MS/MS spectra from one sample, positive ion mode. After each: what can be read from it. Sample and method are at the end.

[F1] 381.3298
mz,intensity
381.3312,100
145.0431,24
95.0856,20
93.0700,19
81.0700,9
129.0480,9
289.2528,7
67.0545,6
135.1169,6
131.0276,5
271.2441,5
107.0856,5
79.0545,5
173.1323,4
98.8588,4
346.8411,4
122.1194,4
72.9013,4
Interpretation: By mass alone: 173.1323 C13H17+, 135.1169 C10H15+, 107.0856 C8H11+, 95.0856 C7H11+, 93.0700 C7H9+, 81.0700 C6H9+, 79.0545 C6H7+, 67.0545 C5H7+. It comes off at 7.5 min.

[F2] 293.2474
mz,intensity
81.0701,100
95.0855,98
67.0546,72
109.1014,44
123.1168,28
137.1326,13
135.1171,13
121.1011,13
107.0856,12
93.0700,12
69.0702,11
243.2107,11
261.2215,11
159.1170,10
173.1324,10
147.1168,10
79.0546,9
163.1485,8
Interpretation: Tentatively the lipid FA 18:3 methyl ester (C19H32O2, [M+H]+). Estimated probability 0.59. It comes off at 7.2 min.
Peaks:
  67.0546 = C5H7+
  69.0702 = C5H9+
  79.0546 = C6H7+
  81.0701 = C6H9+
  93.0700 = C7H9+
  95.0855 = C7H11+
  107.0856 = C8H11+
  109.1014 = C8H13+
  121.1011 = C9H13+
  123.1168 = C9H15+
  135.1171 = C10H15+
  137.1326 = C10H17+
  147.1168 = C11H15+
  159.1170 = C12H15+
  163.1485 = C12H19+
  243.2107 = C18H27+ loss of CH6O2
  261.2215 = C18H29O+ loss of CH4O

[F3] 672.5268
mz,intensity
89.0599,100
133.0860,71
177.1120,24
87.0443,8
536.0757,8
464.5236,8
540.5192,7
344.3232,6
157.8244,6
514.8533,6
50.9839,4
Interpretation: Likely formula C34H70O11 ([M+NH4]+, ion C34H74NO11+). Likely class: Organooxygen compounds. Estimated probability 0.89. It comes off at 7.6 min.
Candidates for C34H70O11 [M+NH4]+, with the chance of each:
  CCCCCCCCCCCCCCOCCOCCOCCOCCOCCOCCOCCOCCOCCOCCO (28%)
  CCCCCCCCCCCCC(C)OCCOCCOCCOCCOCCOCCOCCOCCOCCOCCO (in silico) (5%)
  other (67%)
Peaks:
  87.0443 = C4H7O2+
  89.0599 = C4H9O2+
  133.0860 = C6H13O3+
  177.1120 = C8H17O4+

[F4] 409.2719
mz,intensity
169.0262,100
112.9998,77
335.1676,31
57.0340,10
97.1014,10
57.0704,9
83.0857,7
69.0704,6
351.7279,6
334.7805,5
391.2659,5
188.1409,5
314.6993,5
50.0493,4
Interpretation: Likely formula C20H41O6P ([M+H]+, ion C20H42O6P+). This scan alone may not settle the call. Estimated probability 0.82. It comes off at 7.6 min.
Candidates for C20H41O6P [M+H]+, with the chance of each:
  CCCCCCCCCCCCCCCC1OCC(COP(=O)(O)OC)O1 (in silico) (15%)
  other (85%)
Peaks:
  57.0340 = C3H5O+
  57.0704 = C4H9+
  69.0704 = C5H9+
  83.0857 = C6H11+
  97.1014 = C7H13+
  112.9998 = CH6O4P+
  169.0262 = C4H10O5P+

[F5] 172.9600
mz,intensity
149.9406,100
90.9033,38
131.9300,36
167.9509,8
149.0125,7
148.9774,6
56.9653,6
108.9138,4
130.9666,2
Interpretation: Likely inorganic or metal-containing ion. Estimated probability 0.80. It comes off at 7.1 min.

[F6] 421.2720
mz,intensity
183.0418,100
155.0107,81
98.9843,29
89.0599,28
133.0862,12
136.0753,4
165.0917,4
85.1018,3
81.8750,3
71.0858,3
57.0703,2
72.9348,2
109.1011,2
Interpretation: Tentative composition C21H42O6P+. This scan alone may not settle the call. Estimated probability 0.70. It comes off at 7.4 min.
Candidates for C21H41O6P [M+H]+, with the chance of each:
  CPA(18:0/0:0), CCCCCCCCCCCCCCCCCC(=O)OCC1COP(=O)(O)O1 (26%)
  other (74%)
Peaks:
  98.9843 = H4O4P+
  155.0107 = C3H8O5P+
  183.0418 = C5H12O5P+

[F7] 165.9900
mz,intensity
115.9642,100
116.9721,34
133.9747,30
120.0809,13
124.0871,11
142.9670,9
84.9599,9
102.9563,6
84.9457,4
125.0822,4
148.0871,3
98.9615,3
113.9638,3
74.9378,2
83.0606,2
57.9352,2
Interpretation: Likely inorganic or metal-containing ion. Estimated probability 0.80. It comes off at 7.5 min.

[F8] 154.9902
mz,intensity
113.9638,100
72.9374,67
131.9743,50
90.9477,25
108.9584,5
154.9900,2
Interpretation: Likely inorganic or metal-containing ion. Estimated probability 0.80. It comes off at 7.5 min.

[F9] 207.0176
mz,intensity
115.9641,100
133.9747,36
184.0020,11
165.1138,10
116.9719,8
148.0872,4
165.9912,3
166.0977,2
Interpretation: Likely inorganic or metal-containing ion. This scan alone may not settle the call. Estimated probability 0.78. It comes off at 7.5 min.

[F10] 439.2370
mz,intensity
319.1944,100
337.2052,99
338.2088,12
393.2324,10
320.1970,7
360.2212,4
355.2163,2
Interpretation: Mass differences fit CH2O2 to 393.2324. Tentative formulas, best first: C21H35N4O4S+ (91% of fragment height). It comes off at 7.3 min.

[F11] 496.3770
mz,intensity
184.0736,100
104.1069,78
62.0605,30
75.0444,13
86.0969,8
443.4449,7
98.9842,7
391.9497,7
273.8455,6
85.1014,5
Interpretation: Tentatively the lipid LPC O-17:0 (C25H54NO6P, [M+H]+). Estimated probability 0.57. It comes off at 7.6 min.
Peaks:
  62.0605 = C2H8NO+
  75.0444 = C3H7O2+
  85.1014 = C6H13+
  86.0969 = C5H12N+
  98.9842 = H4O4P+
  104.1069 = C5H14NO+
  184.0736 = C5H15NO4P+

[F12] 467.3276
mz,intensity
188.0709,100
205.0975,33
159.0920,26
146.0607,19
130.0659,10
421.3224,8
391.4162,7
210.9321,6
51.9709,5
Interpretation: Tentatively the lipid FA 18:2 amide of tryptophan (C29H42N2O3, [M+H]+). Estimated probability 0.68. It comes off at 7.6 min.
Peaks:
  130.0659 = C9H8N+
  146.0607 = C9H8NO+
  159.0920 = C10H11N2+
  188.0709 = C11H10NO2+
  205.0975 = C11H13N2O2+
  421.3224 = C28H41N2O+ loss of CH2O2

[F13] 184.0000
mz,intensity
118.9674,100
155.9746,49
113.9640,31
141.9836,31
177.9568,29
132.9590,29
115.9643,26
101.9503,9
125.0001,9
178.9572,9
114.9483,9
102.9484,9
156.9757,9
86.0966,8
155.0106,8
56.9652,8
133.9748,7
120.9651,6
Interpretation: Likely inorganic or metal-containing ion. Estimated probability 0.80. It comes off at 7.6 min.

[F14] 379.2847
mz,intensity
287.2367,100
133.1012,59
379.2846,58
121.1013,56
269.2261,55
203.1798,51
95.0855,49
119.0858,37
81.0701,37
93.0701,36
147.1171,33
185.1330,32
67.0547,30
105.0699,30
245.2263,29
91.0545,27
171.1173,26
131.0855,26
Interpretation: Likely formula C23H38O4 ([M+H]+, ion C23H39O4+). Likely class: Glycerolipids. Estimated probability 0.99. It comes off at 7.3 min.
Peaks:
  67.0547 = C5H7+
  81.0701 = C6H9+
  91.0545 = C7H7+
  93.0701 = C7H9+
  95.0855 = C7H11+
  105.0699 = C8H9+
  119.0858 = C9H11+
  121.1013 = C9H13+
  131.0855 = C10H11+
  133.1012 = C10H13+
  147.1171 = C11H15+
  171.1173 = C13H15+
  185.1330 = C14H17+
  203.1798 = C15H23+
  245.2263 = C18H29+
  269.2261 = C20H29+
  287.2367 = C20H31O+ loss of C3H8O3
  379.2846 = C23H39O4+ precursor

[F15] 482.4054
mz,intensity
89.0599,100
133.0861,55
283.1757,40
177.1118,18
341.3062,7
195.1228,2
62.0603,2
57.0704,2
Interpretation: Likely formula C25H52O7 ([M+NH4]+, ion C25H56NO7+). Likely class: Organooxygen compounds. Estimated probability 0.89. It comes off at 7.4 min.
Candidates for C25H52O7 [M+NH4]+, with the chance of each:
  CCCCCCCCCCCCCOCCOCCOCCOCCOCCOCCO (27%)
  CCCCCCCCCCCC(C)OCCOCCOCCOCCOCCOCCO (in silico) (8%)
  other (65%)
Peaks:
  283.1757 = C12H27O7+

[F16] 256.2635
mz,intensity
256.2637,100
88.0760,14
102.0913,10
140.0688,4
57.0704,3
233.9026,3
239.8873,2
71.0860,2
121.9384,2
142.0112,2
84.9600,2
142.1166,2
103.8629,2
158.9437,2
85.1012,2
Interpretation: [M+H]+ of C16H33NO; probably Palmitamide, CCCCCCCCCCCCCCCC(N)=O or a near isomer. Likely class: Fatty Acyls. This scan alone may not settle the call. Estimated probability 0.82. It comes off at 7.6 min.
Candidates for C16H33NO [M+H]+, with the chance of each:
  Palmitamide, CCCCCCCCCCCCCCCC(N)=O (82%)
  other (18%)
Peaks:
  57.0704 = C4H9+
  71.0860 = C5H11+
  85.1012 = C6H13+
  88.0760 = C4H10NO+
  102.0913 = C5H12NO+
  256.2637 = C16H34NO+ precursor

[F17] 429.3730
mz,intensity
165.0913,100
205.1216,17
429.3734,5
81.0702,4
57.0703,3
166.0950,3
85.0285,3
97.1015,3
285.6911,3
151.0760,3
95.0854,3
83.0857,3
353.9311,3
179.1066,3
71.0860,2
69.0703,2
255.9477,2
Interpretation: Likely formula C29H48O2 ([M+H]+, ion C29H49O2+). Likely class: Prenol lipids. Estimated probability 0.81. It comes off at 7.1 min.
Candidates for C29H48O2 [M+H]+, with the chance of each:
  Cc1c(C)c2c(c(C)c1O)CCC(C)(C=CCC(C)CCCC(C)CCCC(C)C)O2 (19%)
  Cc1c(C)c2c(c(C)c1O)CCC(C)(CCCC(C)CCCC(C)CCC1CC1C)O2 (5%)
  C=C(C)C(CCC(C)CCCC(C)C)CCC1(C)CCc2c(C)c(O)c(C)c(C)c2O1 (4%)
  CCCCCCCCCCCCCC=CCC1(C)CCc2c(C)c(O)c(C)c(C)c2O1 (3%)
  other (69%)
Peaks:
  81.0702 = C6H9+
  165.0913 = C10H13O2+
  205.1216 = C13H17O2+
  429.3734 = C29H49O2+ precursor

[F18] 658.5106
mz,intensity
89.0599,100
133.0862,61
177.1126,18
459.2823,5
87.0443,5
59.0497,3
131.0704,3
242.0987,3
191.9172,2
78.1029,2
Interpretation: Likely formula C33H68O11 ([M+NH4]+, ion C33H72NO11+). Likely class: Organooxygen compounds. Estimated probability 0.78. It comes off at 7.3 min.
Candidates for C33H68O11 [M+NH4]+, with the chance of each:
  C13-Alcohol-10-ethoxylate, CCCCCCCCCCCCCOCCOCCOCCOCCOCCOCCOCCOCCOCCOCCO (23%)
  CCCCCCCCCCCC(C)OCCOCCOCCOCCOCCOCCOCCOCCOCCOCCO (20%)
  CC(C)CCCCCCCCCCOCCOCCOCCOCCOCCOCCOCCOCCOCCOCCO (5%)
  other (52%)
Peaks:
  87.0443 = C4H7O2+
  89.0599 = C4H9O2+
  133.0862 = C6H13O3+
  177.1126 = C8H17O4+
  459.2823 = C20H43O11+

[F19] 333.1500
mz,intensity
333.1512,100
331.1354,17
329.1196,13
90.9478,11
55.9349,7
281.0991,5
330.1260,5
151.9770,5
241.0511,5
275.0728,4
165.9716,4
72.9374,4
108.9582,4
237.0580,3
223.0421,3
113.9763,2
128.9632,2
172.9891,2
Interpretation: Reads as iron adduct ion (FeC16H27N3O+). Estimated probability 0.70. It comes off at 7.4 min.

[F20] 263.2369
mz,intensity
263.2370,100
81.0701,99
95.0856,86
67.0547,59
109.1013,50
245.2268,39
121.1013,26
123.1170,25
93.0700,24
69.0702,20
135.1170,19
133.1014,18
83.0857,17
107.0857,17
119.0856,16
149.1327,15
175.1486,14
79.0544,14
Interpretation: Ion formula C18H31O+; adduct and structure open. Likely class: Fatty Acyls. Estimated probability 1.00. It comes off at 7.4 min.
Peaks:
  67.0547 = C5H7+
  69.0702 = C5H9+
  79.0544 = C6H7+
  81.0701 = C6H9+
  83.0857 = C6H11+
  93.0700 = C7H9+
  95.0856 = C7H11+
  107.0857 = C8H11+
  109.1013 = C8H13+
  119.0856 = C9H11+
  121.1013 = C9H13+
  123.1170 = C9H15+
  133.1014 = C10H13+
  135.1170 = C10H15+
  149.1327 = C11H17+
  175.1486 = C13H19+ loss of C5H12O
  245.2268 = C18H29+ loss of H2O
  263.2370 = C18H31O+ precursor

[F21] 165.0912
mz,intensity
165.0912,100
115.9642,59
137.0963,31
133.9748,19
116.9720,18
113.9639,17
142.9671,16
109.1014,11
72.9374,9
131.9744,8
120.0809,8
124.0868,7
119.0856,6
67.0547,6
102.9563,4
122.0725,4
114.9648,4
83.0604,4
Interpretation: Mass differences fit CO to 137.0963, CH2O2 to 119.0856. By mass alone: 137.0963 C9H13O+, 124.0868 C6H10N3+, 120.0809 C8H10N+, 119.0856 C9H11+, 109.1014 C8H13+, 67.0547 C5H7+. It comes off at 7.1 min.

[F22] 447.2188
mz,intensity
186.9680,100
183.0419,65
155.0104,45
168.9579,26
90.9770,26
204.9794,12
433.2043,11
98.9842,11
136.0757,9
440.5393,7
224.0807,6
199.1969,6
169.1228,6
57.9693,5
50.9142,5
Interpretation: By mass alone: 169.1228 C10H17O2+, 136.0757 C8H10NO+. It comes off at 7.7 min.

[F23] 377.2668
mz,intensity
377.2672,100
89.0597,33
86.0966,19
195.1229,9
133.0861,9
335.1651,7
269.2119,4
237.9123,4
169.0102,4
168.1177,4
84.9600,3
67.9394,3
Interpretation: By mass alone: 133.0861 C6H13O3+, 89.0597 C4H9O2+, 86.0966 C5H12N+. Possible markers: 133.0861 (polyethylene glycol unit), 89.0597 (polyethylene glycol unit), 86.0966 (leucine or isoleucine immonium). It comes off at 7.4 min.

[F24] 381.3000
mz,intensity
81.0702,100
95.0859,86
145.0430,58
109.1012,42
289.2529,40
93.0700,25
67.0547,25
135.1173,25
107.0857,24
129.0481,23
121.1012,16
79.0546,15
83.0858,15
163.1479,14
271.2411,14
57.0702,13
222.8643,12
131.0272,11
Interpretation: Likely formula C23H40O4 ([M+H]+, ion C23H41O4+). Estimated probability 0.81. It comes off at 7.6 min.
Peaks:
  57.0702 = C4H9+
  67.0547 = C5H7+
  79.0546 = C6H7+
  81.0702 = C6H9+
  83.0858 = C6H11+
  93.0700 = C7H9+
  95.0859 = C7H11+
  107.0857 = C8H11+
  109.1012 = C8H13+
  121.1012 = C9H13+
  135.1173 = C10H15+
  163.1479 = C12H19+
  271.2411 = C20H31+
  289.2529 = C20H33O+ loss of C3H8O3

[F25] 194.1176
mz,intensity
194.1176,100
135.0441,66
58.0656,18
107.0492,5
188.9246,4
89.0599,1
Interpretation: [M]+ of C11H16NO2; best candidate, uncertain: (4-carboxyphenyl)methyl-trimethylazanium, C[N+](C)(C)Cc1ccc(C(=O)O)cc1. Estimated probability 0.58. It comes off at 7.5 min.
Candidates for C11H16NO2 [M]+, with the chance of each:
  (4-carboxyphenyl)methyl-trimethylazanium, C[N+](C)(C)Cc1ccc(C(=O)O)cc1 (58%)
  (3-carboxyphenyl)methyl-trimethylazanium, C[N+](C)(C)Cc1cccc(C(=O)O)c1 (6%)
  other (36%)
Peaks:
  58.0656 = C3H8N+
  107.0492 = C7H7O+ loss of C4H9NO
  135.0441 = C8H7O2+ loss of C3H9N
  194.1176 = C11H16NO2+ precursor

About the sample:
Species: Mus musculus
Mass spectrometer: Q Exactive
Extract: methanol-water (1:1)
Method: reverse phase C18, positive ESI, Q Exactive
Material: ileum
Dataset: ABX 3D Mouse Plates 1-16
MassIVE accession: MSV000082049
